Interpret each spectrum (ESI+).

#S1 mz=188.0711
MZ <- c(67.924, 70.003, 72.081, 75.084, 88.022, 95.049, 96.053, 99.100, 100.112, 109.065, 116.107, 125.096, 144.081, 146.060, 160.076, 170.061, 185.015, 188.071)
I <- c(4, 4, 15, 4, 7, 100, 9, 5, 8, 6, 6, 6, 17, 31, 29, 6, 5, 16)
ann <- c(NA, NA, NA, NA, NA, "C6H7O+", NA, NA, NA, NA, NA, NA, "C10H10N+", "C9H8NO+", "C10H10NO+", "C11H8NO+", NA, "precursor")
Result: Ion formula probably C11H10NO2+. Retention 183 s.

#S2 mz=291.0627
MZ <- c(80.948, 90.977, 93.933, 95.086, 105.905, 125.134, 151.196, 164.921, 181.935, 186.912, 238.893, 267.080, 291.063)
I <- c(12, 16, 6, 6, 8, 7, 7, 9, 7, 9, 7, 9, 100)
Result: Likely inorganic or metal-containing ion. Retention 242 s.

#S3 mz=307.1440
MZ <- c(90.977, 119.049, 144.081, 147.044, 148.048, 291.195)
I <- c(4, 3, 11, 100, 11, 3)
ann <- c(NA, NA, "C10H10N+", "C9H7O2+", NA, NA)
Result: [M+H]+ of C19H18N2O2; best candidate, uncertain: O=C(C=Cc1ccc(O)cc1)NCCc1c[nH]c2ccccc12. Class: Indoles and derivatives. Retention 235 s.
Ranked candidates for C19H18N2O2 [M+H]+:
O=C(C=Cc1ccc(O)cc1)NCCc1c[nH]c2ccccc12 (56%)
O=C(C=Cc1ccc(O)cc1)NCCc1cc2ccccc2[nH]1 (3%)
not listed (41%)

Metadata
Organism: Mus musculus
Acquired on: Q Exactive
Sample: a blank or control run
Study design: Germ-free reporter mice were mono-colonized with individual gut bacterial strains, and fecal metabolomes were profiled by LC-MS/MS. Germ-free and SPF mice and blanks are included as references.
Run details: material: feces
Title: Mono-Colonized GF Reporter Mice
